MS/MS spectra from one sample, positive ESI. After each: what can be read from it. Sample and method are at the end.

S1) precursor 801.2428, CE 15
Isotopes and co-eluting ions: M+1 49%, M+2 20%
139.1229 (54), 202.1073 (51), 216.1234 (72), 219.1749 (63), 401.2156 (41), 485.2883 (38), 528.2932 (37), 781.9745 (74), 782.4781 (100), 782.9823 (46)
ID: Small ions: 139.1229 C8H15N2+. Observed at 1.2 min.

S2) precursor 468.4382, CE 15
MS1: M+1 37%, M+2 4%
102.0932 (28), 123.1180 (25, C9H15+), 133.0863 (33), 168.1746 (20, C11H22N+), 283.1709 (19), 307.1003 (21), 311.2947 (100, C20H39O2+ (loss of C9H19NO)), 368.3517 (34, C23H46NO2+ (loss of C6H12O)), 369.3532 (18, C27H45+ (loss of C2H13NO3)), 468.4393 (27, precursor)
ID: Best ion formula, uncertain: C29H58NO3+. This spectrum alone may not be enough to confirm it. Estimated probability 0.56. Observed at 1.3 min.

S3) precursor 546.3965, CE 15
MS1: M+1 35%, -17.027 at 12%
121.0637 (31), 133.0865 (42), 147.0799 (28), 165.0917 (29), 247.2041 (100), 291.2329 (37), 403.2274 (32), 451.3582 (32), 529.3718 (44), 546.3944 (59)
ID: Mass differences fit NH3 to 529.3718. Observed at 1.4 min.

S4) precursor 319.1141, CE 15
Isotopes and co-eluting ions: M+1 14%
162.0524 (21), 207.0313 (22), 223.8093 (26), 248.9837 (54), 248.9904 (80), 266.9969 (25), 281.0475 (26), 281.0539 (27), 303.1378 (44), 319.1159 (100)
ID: Unassigned. Observed at 2.7 min.

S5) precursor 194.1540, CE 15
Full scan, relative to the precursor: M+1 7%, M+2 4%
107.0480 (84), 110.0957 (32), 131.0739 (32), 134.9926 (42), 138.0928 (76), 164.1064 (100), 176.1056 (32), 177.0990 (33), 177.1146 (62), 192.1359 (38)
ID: Best ion formula, uncertain: C12H20NO+. Observed at 6.5 min.

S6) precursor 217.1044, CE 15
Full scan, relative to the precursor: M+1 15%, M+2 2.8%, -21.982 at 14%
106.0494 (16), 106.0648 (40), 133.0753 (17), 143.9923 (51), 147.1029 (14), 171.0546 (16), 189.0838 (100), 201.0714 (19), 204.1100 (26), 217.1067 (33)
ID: Small ions: 106.0648 C7H8N+. Observed at 7.1 min.

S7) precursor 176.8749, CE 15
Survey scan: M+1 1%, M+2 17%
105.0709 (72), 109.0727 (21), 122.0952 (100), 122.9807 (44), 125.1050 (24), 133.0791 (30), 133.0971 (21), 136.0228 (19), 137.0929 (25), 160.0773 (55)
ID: No annotation. Observed at 7.2 min.

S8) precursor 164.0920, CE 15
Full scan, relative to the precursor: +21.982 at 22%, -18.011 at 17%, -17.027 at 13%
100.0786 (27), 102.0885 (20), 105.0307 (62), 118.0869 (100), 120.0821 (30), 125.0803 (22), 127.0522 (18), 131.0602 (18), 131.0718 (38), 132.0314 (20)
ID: Best ion formula, uncertain: C6H14NO4+. Some main peaks are unassigned, so the spectrum may be mixed. Observed at 8.6 min.

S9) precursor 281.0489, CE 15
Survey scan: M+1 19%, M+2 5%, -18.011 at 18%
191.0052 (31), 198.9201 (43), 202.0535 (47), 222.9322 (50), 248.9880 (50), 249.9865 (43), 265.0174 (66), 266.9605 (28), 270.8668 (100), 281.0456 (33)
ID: Unknown. Observed at 8.7 min.

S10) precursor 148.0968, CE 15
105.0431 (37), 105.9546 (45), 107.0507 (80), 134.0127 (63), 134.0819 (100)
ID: Best ion formula, uncertain: C6H14NO3+. The spectrum may be mixed. Observed at 8.9 min.

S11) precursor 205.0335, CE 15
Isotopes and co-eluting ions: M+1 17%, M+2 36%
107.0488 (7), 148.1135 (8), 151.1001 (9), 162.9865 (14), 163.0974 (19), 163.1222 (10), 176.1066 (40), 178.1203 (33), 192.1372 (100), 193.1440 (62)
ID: Mass differences fit C3H6 to 162.9865. Observed at 11.3 min.

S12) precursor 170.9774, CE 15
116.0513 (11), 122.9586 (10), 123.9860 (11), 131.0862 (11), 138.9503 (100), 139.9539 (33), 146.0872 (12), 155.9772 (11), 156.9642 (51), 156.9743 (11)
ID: No confident match or formula. The spectrum may be mixed. Observed at 11.8 min.

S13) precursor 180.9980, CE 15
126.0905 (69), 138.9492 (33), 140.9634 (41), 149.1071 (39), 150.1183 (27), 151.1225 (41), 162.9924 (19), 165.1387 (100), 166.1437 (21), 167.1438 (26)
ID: Unassigned. The spectrum may be mixed. Observed at 11.8 min.

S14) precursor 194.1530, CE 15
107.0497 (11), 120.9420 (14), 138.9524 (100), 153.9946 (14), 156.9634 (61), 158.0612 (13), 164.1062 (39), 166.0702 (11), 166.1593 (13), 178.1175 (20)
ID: Best ion formula, uncertain: C12H20NO+. Some main peaks are unassigned, so the spectrum may be mixed. The spectrum may be mixed. Observed at 12.3 min.

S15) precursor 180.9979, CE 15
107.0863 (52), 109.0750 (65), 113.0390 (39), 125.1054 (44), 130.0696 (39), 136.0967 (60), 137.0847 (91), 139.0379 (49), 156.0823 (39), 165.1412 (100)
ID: Unassigned. The spectrum may be mixed. Observed at 12.4 min.

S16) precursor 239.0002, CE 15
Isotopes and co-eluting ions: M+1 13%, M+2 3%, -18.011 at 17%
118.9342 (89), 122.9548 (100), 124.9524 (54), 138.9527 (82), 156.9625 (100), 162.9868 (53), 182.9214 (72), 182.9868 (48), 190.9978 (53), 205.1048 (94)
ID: Mass differences fit CH4S to 190.9978. Observed at 13.6 min.

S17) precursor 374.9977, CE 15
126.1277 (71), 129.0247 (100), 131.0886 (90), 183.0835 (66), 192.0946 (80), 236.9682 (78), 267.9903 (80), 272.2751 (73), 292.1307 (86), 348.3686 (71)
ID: Small ions: 126.1277 C8H16N+. The spectrum may be mixed. Observed at 14.2 min.

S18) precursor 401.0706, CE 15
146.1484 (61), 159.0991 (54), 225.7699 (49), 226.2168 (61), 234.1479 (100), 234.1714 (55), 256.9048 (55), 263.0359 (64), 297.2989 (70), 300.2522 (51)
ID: No annotation. The spectrum may be mixed. Observed at 14.5 min.

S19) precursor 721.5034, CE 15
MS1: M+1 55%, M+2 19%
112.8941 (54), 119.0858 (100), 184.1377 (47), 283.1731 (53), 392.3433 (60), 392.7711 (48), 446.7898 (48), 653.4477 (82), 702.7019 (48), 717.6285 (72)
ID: Mass differences fit C5H8 to 653.4477. Small ions: 119.0858 C9H11+. Observed at 23.8 min.

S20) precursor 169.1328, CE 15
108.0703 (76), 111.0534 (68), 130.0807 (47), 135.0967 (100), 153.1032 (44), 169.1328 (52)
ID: Best ion formula, uncertain: C9H17N2O+. This scan alone may not settle the call. Some main peaks are unassigned, so the spectrum may be mixed. Observed at 24.2 min.

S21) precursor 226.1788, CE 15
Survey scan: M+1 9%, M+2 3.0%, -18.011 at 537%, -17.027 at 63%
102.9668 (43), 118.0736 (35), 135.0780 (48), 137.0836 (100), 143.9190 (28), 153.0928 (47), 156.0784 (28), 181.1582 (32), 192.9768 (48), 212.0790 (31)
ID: Best ion formula, uncertain: C13H24NO2+. Some main peaks are unassigned, so the spectrum may be mixed. Observed at 24.8 min.

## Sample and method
Acquired on: Waters SYNAPT G2-S
